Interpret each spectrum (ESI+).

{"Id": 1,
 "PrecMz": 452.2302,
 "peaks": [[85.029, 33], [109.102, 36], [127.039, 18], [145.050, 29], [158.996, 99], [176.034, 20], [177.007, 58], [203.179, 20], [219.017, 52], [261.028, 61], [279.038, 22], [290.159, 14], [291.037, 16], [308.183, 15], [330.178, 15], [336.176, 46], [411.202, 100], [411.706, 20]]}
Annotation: Fragments with one fitting formula: 109.102 C8H13+, 85.029 C4H5O2+. Eluted at 292 s.

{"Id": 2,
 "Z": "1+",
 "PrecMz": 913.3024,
 "peaks": [[73.029, 17, "C3H5O2+"], [85.029, 50, "C4H5O2+"], [97.029, 40, "C5H5O2+"], [115.039, 25, "C5H7O3+"], [127.039, 39], [133.050, 66, "C5H9O4+"], [145.050, 100], [163.060, 55, "C6H11O5+"], [211.060, 11, "C10H11O5+"], [223.060, 14, "C11H11O5+"], [229.071, 9, "C10H13O6+"], [241.070, 15, "C11H13O6+"], [247.081, 8, "C10H15O7+"], [259.081, 38, "C11H15O7+"], [265.092, 23, "C10H17O8+"], [277.092, 11, "C11H17O8+"], [295.102, 71, "C11H19O9+"], [325.113, 34, "C12H21O10+"]]}
Annotation: Best ion formula, uncertain: C34H57O28+. Eluted at 342 s.

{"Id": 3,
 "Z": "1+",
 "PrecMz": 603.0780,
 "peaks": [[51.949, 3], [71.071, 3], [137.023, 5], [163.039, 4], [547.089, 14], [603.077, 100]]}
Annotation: Ranked ion formulas (unconfirmed): C30H19O14+ (70% of fragment height). Eluted at 116 s.

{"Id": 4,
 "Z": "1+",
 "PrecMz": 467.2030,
 "peaks": [[77.016, 3], [82.915, 4], [104.907, 3], [136.076, 5, "C8H10NO+"], [137.060, 6, "C8H9O2+"], [153.018, 9, "C7H5O4+"], [154.814, 3], [259.144, 11, "C15H19N2O2+"], [269.129, 7, "C16H17N2O2+"], [287.138, 35, "C16H19N2O3+"], [305.149, 100, "C16H21N2O4+"], [331.929, 4], [335.056, 5], [335.090, 7]]}
Annotation: Best ion formula, uncertain: C22H31N2O9+. Eluted at 116 s.

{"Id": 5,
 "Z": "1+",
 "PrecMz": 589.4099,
 "peaks": [[73.029, 17, "C3H5O2+"], [95.086, 7, "C7H11+"], [109.101, 5, "C8H13+"], [115.039, 6, "C5H7O3+"], [121.101, 5], [135.117, 6], [163.148, 6], [189.164, 8], [191.179, 100], [203.180, 30], [205.195, 7, "C15H25+"], [217.195, 7, "C16H25+"], [235.169, 6, "C15H23O2+"], [249.185, 15, "C16H25O2+"], [393.352, 7, "C29H45+"], [411.362, 9, "C29H47O+"], [439.357, 30, "C30H47O2+"], [589.410, 25, "precursor"]]}
Annotation: C35H57O7+; most likely C35H56O7 as [M+H]+. No structure assigned. Eluted at 297 s.
Ranked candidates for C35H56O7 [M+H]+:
CC1(C)CCC2(C(=O)O)CCC3(C)C(=CCC4C5(C)CCC(OC6OCC(O)C(O)C6O)C(C)(C)C5CCC43C)C2C1: 13%
Sanguisorbin B, CC1CCC2(C(=O)O)CCC3(C)C(=CCC4C5(C)CCC(OC6OCC(O)C(O)C6O)C(C)(C)C5CCC43C)C2C1C: 6%
something else: 81%

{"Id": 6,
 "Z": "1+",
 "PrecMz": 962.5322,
 "peaks": [[111.081, 7, "C7H11O+"], [145.050, 9], [149.133, 19], [177.164, 8], [189.164, 21], [201.163, 11], [203.179, 11], [205.159, 7, "C14H21O+"], [207.174, 18, "C14H23O+"], [215.179, 8, "C16H23+"], [407.329, 18, "C29H43O+"], [413.305, 16, "C27H41O3+"], [425.341, 24, "C29H45O2+"], [435.325, 8, "C30H43O2+"], [441.338, 15, "C29H45O3+"], [453.336, 100, "C30H45O3+"], [471.346, 45, "C30H47O4+"], [615.389, 23, "C36H55O8+"]]}
Annotation: C47H80NO19+; most likely C47H76O19 as [M+NH4]+. No structure assigned. Likely class: Prenol lipids. Eluted at 260 s.

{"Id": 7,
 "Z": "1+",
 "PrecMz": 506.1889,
 "peaks": [[85.029, 17, "C4H5O2+"], [127.039, 10], [145.049, 13], [147.044, 55, "C9H7O2+"], [165.055, 59, "C9H9O3+"], [177.055, 23, "C10H9O3+"], [191.071, 10, "C11H11O3+"], [195.065, 21, "C10H11O4+"], [219.065, 17, "C12H11O4+"], [227.071, 23, "C14H11O3+"], [229.086, 16, "C14H13O3+"], [231.065, 17, "C13H11O4+"], [245.081, 42, "C14H13O4+"], [249.076, 51, "C13H13O5+"], [263.092, 15, "C14H15O5+"], [273.076, 100, "C15H13O5+"], [291.086, 58], [309.097, 31, "C15H17O7+"]]}
Annotation: Best ion formula, uncertain: C21H32NO13+. This scan alone may not settle the call. Eluted at 115 s.
Ranked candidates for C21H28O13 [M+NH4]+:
O=C(C=Cc1ccc(OC2OC(CO)C(O)C(O)C2O)cc1)OC1OC(CO)C(O)C(O)C1O (in silico): 11%
something else: 89%

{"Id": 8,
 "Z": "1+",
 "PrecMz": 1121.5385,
 "peaks": [[85.029, 52, "C4H5O2+"], [97.029, 36, "C5H5O2+"], [115.039, 24, "C5H7O3+"], [127.039, 31], [133.050, 49, "C5H9O4+"], [145.050, 82], [149.133, 16], [163.060, 38, "C6H11O5+"], [189.163, 16], [201.164, 14], [207.173, 13], [259.081, 21, "C11H15O7+"], [295.102, 24, "C11H19O9+"], [325.111, 14], [427.283, 14, "C27H39O4+"], [439.323, 13, "C29H43O3+"], [467.316, 100, "C30H43O4+"], [485.325, 39, "C30H45O5+"]]}
Annotation: [M+H]+ of C53H84O25; a weak lead is CC1(CO)CCC2(C(=O)OC3OC(COC4OCC(O)C(O)C4O)C(O)C(OC4OC(CO)C(O)C(O)C4O)C3O)CCC3(C)C(=CCC4C5(C)CCC(OC6OC(CO)C(O)C(O)C6O)C(C)(C(=O)O)C5CCC43C)C2C1 or something close to it. Likely class: Prenol lipids. Eluted at 269 s.
Ranked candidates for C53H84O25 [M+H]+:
CC1(CO)CCC2(C(=O)OC3OC(COC4OCC(O)C(O)C4O)C(O)C(OC4OC(CO)C(O)C(O)C4O)C3O)CCC3(C)C(=CCC4C5(C)CCC(OC6OC(CO)C(O)C(O)C6O)C(C)(C(=O)O)C5CCC43C)C2C1: 11%
Saponarioside G, CC1(C)CCC2(C(=O)OC3OC(COC4OC(CO)C(O)C(O)C4O)C(O)C(OC4OC(CO)C(O)C(O)C4O)C3O)C(O)CC3(C)C(=CCC4C5(C)CCC(OC6OCC(O)C(O)C6O)C(C)(C(=O)O)C5CCC43C)C2C1: 9%
something else: 80%

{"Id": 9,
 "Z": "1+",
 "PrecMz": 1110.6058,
 "peaks": [[85.029, 40, "C4H5O2+"], [97.029, 24, "C5H5O2+"], [115.039, 10, "C5H7O3+"], [127.039, 27], [133.050, 20, "C5H9O4+"], [145.050, 59], [163.060, 22, "C6H11O5+"], [179.179, 9, "C13H23+"], [191.179, 20], [203.180, 9], [259.081, 15, "C11H15O7+"], [261.185, 28, "C17H25O2+"], [295.103, 17, "C11H19O9+"], [325.113, 11, "C12H21O10+"], [393.351, 16, "C29H45+"], [411.363, 13, "C29H47O+"], [439.357, 85, "C30H47O2+"], [457.367, 100, "C30H49O3+"]]}
Annotation: C53H92NO23+; most likely C53H88O23 as [M+NH4]+. No structure assigned. Eluted at 297 s.

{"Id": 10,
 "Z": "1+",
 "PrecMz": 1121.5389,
 "peaks": [[85.029, 56, "C4H5O2+"], [97.029, 27, "C5H5O2+"], [115.039, 21, "C5H7O3+"], [127.039, 32], [133.049, 44, "C5H9O4+"], [145.049, 100], [149.133, 13], [163.060, 44, "C6H11O5+"], [201.163, 10], [207.174, 14, "C14H23O+"], [241.071, 10, "C11H13O6+"], [259.081, 23, "C11H15O7+"], [295.102, 31, "C11H19O9+"], [325.113, 27, "C12H21O10+"], [421.309, 10, "C29H41O2+"], [439.321, 12, "C29H43O3+"], [467.315, 87, "C30H43O4+"], [485.326, 46, "C30H45O5+"]]}
Annotation: [M+H]+ of C53H84O25; a weak lead is CC1(CO)CCC2(C(=O)OC3OC(COC4OCC(O)C(O)C4O)C(O)C(OC4OC(CO)C(O)C(O)C4O)C3O)CCC3(C)C(=CCC4C5(C)CCC(OC6OC(CO)C(O)C(O)C6O)C(C)(C(=O)O)C5CCC43C)C2C1 or something close to it. Likely class: Prenol lipids. Eluted at 310 s.
Ranked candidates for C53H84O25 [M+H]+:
CC1(CO)CCC2(C(=O)OC3OC(COC4OCC(O)C(O)C4O)C(O)C(OC4OC(CO)C(O)C(O)C4O)C3O)CCC3(C)C(=CCC4C5(C)CCC(OC6OC(CO)C(O)C(O)C6O)C(C)(C(=O)O)C5CCC43C)C2C1: 11%
Saponarioside G, CC1(C)CCC2(C(=O)OC3OC(COC4OC(CO)C(O)C(O)C4O)C(O)C(OC4OC(CO)C(O)C(O)C4O)C3O)C(O)CC3(C)C(=CCC4C5(C)CCC(OC6OCC(O)C(O)C6O)C(C)(C(=O)O)C5CCC43C)C2C1: 9%
something else: 80%

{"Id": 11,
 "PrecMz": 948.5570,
 "peaks": [[145.050, 32], [163.060, 10, "C6H11O5+"], [179.179, 7, "C13H23+"], [191.180, 8], [203.179, 7], [241.070, 7, "C11H13O6+"], [259.081, 11, "C11H15O7+"], [259.169, 9, "C17H23O2+"], [261.185, 23, "C17H25O2+"], [295.102, 14, "C11H19O9+"], [325.113, 16, "C12H21O10+"], [329.081, 6, "C21H13O4+"], [393.352, 7, "C29H45+"], [439.357, 74, "C30H47O2+"], [457.367, 100, "C30H49O3+"], [549.750, 6], [638.287, 13, "C24H48NO18+"], [746.360, 6, "C35H56NO16+"]]}
Annotation: Best ion formula, uncertain: C47H82NO18+. This scan alone may not settle the call. Eluted at 355 s.

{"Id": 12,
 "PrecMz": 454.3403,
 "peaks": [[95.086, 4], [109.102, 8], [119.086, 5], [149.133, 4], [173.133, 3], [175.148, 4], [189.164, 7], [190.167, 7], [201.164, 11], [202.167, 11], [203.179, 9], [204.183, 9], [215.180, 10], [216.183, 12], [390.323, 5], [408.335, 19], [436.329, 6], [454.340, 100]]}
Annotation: The ion is C30H45O3+. Likely class: Prenol lipids. What was isolated is the M+1 isotope of that ion. Eluted at 295 s.

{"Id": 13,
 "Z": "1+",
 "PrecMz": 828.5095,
 "peaks": [[85.029, 14, "C4H5O2+"], [97.029, 16, "C5H5O2+"], [115.039, 8, "C5H7O3+"], [127.039, 8], [133.049, 16, "C5H9O4+"], [145.050, 16], [149.133, 13], [189.164, 15], [201.163, 15], [203.180, 15], [207.174, 16, "C14H23O+"], [215.179, 9, "C16H23+"], [407.331, 19, "C29H43O+"], [413.307, 9, "C27H41O3+"], [425.341, 21, "C29H45O2+"], [441.336, 9, "C29H45O3+"], [453.336, 100, "C30H45O3+"], [471.347, 49, "C30H47O4+"]]}
Annotation: Best ion formula, uncertain: C43H74NO14+. Eluted at 327 s.

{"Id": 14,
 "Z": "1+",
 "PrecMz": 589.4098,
 "peaks": [[73.029, 38, "C3H5O2+"], [85.029, 42, "C4H5O2+"], [97.029, 50, "C5H5O2+"], [115.039, 48, "C5H7O3+"], [127.039, 26], [133.050, 100, "C5H9O4+"], [145.050, 60], [163.060, 21, "C6H11O5+"], [191.180, 62], [203.179, 21], [211.060, 14, "C10H11O5+"], [241.070, 11, "C11H13O6+"], [259.081, 13, "C11H15O7+"], [265.092, 13], [295.102, 17], [411.363, 12, "C29H47O+"], [439.357, 21, "C30H47O2+"], [589.408, 11, "precursor"]]}
Annotation: Best ion formula, uncertain: C35H57O7+. Eluted at 356 s.
Ranked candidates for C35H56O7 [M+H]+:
C=C(C)C1CCC2(C(=O)O)CCC3(C)C(CCC4C5(C)CCC(OC6OC(CO)C(O)C6O)C(C)(C)C5CCC43C)C12: 15%
CC1(C)CCC2(C(=O)O)CCC3(C)C(=CCC4C5(C)CCC(OC6OCC(O)C(O)C6O)C(C)(C)C5CCC43C)C2C1: 10%
CC1(C)CCC2(C(=O)O)CCC3(C)C(C=CC4C5(C)CCC(OC6OC(CO)C(O)C6O)C(C)(C)C5CCC43C)C2C1: 7%
Sanguisorbin B, CC1CCC2(C(=O)O)CCC3(C)C(=CCC4C5(C)CCC(OC6OCC(O)C(O)C6O)C(C)(C)C5CCC43C)C2C1C: 6%
something else: 62%

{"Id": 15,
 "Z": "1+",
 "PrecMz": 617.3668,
 "peaks": [[95.086, 23, "C7H11+"], [109.101, 32, "C8H13+"], [135.117, 14], [149.133, 53], [161.133, 29, "C12H17+"], [173.133, 20, "C13H17+"], [175.148, 16, "C13H19+"], [177.164, 21], [187.148, 30, "C14H19+"], [189.164, 36], [191.179, 44], [201.164, 49], [203.180, 36], [207.174, 17, "C14H23O+"], [215.180, 17, "C16H23+"], [233.153, 27, "C15H21O2+"], [373.239, 22, "C23H33O4+"], [467.315, 100, "C30H43O4+"]]}
Annotation: Best ion formula, uncertain: C35H53O9+. Eluted at 296 s.
Ranked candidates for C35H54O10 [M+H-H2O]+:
CC1(C(=O)O)CCC2(C(=O)O)CCC3(C)C(=CCC4C5(C)CCC(OC6OCC(O)C(O)C6O)C(C)(CO)C5CCC43C)C2C1: 11%
something else: 89%

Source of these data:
Source: Aralia nudicaulis
MS platform: Orbitrap Fusion
Setting: botanical garden, adult live plants
Material: leaf
Title: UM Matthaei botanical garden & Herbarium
